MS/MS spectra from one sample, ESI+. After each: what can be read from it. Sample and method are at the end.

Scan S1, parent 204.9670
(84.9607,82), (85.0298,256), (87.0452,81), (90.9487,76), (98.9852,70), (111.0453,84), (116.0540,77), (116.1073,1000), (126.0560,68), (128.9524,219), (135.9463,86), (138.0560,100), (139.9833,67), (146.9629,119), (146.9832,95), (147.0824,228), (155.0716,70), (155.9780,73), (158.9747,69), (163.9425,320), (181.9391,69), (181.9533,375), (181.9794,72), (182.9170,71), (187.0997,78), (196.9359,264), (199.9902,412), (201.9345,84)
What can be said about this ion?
No confident match or formula. Retention 0.3 min.

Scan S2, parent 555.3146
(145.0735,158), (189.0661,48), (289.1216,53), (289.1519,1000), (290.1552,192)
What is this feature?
Tentative formulas, best first: C28H44N4NaO6+ 0.08. Retention 2.1 min.

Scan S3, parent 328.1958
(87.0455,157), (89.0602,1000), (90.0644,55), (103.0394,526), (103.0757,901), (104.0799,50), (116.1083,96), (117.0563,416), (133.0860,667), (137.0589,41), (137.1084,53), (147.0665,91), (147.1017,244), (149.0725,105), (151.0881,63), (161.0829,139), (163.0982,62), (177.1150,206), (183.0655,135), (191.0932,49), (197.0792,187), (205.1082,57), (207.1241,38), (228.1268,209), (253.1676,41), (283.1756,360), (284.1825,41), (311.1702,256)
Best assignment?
Best ion formula, uncertain: C13H30NO8+. (p = 0.81). Retention 2.1 min.
Fragment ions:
  89.0602 = C4H9O2+
  103.0394 = C4H7O3+
  103.0757 = C5H11O2+
  147.0665 = C6H11O4+ loss of C7H19NO4
  147.1017 = C7H15O3+ loss of C6H15NO5
  161.0829 = C10H11NO+•
  177.1150 = C11H15NO+•
  283.1756 = C12H27O7+ loss of CH3NO
  311.1702 = C13H27O8+ loss of NH3

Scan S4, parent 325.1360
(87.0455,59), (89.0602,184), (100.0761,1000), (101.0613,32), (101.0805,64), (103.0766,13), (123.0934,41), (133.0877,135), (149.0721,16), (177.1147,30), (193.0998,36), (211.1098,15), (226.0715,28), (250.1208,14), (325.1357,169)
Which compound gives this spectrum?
By mass alone: 100.0761 C5H10NO+, 89.0602 C4H9O2+. Commonly read as 89.0602 (polyethylene glycol unit), though other structures fit. Retention 2.2 min.

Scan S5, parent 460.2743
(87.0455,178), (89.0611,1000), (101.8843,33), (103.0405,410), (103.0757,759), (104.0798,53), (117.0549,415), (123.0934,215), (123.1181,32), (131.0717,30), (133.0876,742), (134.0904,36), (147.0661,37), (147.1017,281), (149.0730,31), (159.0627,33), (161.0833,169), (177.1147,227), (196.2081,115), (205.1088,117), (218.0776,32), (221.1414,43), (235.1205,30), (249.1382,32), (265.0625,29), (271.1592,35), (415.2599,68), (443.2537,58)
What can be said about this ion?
Best ion formula, uncertain: C19H42NO11+. Another ion of the same compound would help confirm this. Retention 2.6 min.

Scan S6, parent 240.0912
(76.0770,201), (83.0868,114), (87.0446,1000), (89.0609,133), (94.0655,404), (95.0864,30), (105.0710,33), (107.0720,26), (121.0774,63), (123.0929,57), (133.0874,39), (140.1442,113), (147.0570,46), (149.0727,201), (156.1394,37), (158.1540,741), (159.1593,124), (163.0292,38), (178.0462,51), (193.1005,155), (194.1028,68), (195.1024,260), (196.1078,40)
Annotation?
By mass alone: 94.0655 C6H8N+, 87.0446 C4H7O2+. Retention 2.8 min.

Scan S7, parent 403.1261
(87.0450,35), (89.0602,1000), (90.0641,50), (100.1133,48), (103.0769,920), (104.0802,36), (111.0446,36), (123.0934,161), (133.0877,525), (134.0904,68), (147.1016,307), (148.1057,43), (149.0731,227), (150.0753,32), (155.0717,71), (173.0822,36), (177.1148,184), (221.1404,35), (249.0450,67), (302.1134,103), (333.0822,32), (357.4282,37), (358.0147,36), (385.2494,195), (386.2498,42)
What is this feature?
By mass alone: 147.1016 C7H15O3+, 89.0602 C4H9O2+. Commonly read as 89.0602 (polyethylene glycol unit), though other structures fit. Retention 3.0 min.

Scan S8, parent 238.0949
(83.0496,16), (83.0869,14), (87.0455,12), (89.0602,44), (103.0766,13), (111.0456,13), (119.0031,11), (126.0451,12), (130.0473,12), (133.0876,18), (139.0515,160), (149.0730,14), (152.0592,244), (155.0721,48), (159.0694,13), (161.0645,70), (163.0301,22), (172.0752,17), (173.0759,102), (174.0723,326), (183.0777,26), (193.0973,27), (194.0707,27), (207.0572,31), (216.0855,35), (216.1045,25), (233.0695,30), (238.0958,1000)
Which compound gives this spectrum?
By mass alone: 89.0602 C4H9O2+, 83.0496 C5H7O+. Retention 3.4 min.

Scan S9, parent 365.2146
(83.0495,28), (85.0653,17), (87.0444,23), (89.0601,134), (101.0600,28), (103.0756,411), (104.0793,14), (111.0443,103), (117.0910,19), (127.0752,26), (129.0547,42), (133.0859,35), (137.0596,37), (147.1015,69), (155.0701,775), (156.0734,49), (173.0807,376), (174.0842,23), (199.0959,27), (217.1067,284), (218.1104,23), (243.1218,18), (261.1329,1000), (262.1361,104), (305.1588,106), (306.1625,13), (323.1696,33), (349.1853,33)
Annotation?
By mass alone: 111.0443 C6H7O2+, 103.0756 C5H11O2+, 89.0601 C4H9O2+. Retention 3.4 min.

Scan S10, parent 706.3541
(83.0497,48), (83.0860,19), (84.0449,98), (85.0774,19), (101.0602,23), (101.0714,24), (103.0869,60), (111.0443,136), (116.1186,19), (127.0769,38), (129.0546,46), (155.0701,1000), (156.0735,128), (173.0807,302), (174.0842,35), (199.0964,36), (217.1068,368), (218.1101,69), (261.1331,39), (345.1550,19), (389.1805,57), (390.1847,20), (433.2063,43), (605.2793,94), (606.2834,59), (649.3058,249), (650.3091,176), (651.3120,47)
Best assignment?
By mass alone: 111.0443 C6H7O2+, 103.0869 C4H11N2O+, 84.0449 C4H6NO+. Retention 4.9 min.

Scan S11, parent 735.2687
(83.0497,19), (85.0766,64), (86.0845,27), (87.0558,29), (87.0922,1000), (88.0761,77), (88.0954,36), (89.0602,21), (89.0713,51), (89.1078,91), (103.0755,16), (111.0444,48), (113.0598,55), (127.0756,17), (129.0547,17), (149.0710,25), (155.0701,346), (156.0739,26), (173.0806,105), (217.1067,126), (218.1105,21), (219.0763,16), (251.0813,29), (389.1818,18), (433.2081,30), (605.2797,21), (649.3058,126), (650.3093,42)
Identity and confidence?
By mass alone: 113.0598 C6H9O2+, 89.1078 C4H13N2+, 89.0713 C3H9N2O+, 88.0761 C4H10NO+, 87.0922 C4H11N2+, 85.0766 C4H9N2+. Tentative formulas, best first: C23H48N6NaO17S+ 0.19. Retention 5.1 min.

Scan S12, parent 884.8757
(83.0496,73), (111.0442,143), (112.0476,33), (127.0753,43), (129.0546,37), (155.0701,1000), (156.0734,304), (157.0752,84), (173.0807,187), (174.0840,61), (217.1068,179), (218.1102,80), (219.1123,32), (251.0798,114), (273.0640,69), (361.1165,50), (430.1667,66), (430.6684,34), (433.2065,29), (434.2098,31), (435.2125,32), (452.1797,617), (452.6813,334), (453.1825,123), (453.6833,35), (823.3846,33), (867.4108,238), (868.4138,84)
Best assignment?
By mass alone: 111.0442 C6H7O2+, 83.0496 C5H7O+. Retention 5.5 min.

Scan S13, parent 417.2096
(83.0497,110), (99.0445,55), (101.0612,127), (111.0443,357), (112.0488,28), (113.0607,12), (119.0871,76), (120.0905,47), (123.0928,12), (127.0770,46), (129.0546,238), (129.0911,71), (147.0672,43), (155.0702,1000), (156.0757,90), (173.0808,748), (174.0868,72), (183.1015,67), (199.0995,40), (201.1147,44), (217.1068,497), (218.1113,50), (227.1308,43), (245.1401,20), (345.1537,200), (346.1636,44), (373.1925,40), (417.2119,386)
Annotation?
Likely formula C20H32O9 ([M+H]+, ion C20H33O9+). (p = 0.73). Retention 5.6 min.
Candidates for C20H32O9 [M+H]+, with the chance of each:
  0.12 O=C1CCCCC(=O)OCCOCCOC(=O)CCCCC(=O)OCCCCO1 (in silico)
  0.03 CC1CCOC(=O)CCCCC(=O)OCCOCCOC(=O)CCCCC(=O)O1 (in silico)
  0.85 none of these
Fragment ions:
  83.0497 = C5H7O+
  99.0445 = C5H7O2+
  111.0443 = C6H7O2+
  129.0546 = C6H9O3+
  129.0911 = C7H13O2+
  173.0808 = C8H13O4+
  183.1015 = C10H15O3+
  217.1068 = C10H17O5+
  417.2119 = C20H33O9+ (precursor)

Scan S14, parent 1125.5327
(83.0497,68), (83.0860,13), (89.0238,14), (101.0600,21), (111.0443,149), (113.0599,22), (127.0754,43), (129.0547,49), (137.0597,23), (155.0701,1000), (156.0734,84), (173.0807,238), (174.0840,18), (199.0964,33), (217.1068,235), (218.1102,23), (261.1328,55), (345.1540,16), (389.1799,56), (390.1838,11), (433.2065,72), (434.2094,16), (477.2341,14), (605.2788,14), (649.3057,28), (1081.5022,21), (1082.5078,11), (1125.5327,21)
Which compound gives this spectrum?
By mass alone: 111.0443 C6H7O2+, 83.0497 C5H7O+. Retention 5.9 min.

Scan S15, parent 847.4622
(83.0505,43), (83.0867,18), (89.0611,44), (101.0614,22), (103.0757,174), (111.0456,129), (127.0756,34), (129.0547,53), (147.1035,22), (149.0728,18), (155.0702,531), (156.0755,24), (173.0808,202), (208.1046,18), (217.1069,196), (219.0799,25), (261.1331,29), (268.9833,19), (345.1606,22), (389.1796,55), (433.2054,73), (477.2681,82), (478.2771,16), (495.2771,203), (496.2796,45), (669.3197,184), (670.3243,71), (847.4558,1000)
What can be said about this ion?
By mass alone: 129.0547 C6H9O3+, 127.0756 C7H11O2+, 103.0757 C5H11O2+. Retention 6.0 min.

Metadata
Sample origin: Homo sapiens
Mass spectrometer: Q Exactive
Study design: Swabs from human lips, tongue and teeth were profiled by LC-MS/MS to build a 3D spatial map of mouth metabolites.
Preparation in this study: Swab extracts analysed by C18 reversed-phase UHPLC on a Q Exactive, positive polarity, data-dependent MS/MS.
Material: mouth swab
Method: C18 RP-UHPLC, Q Exactive, positive mode
Title: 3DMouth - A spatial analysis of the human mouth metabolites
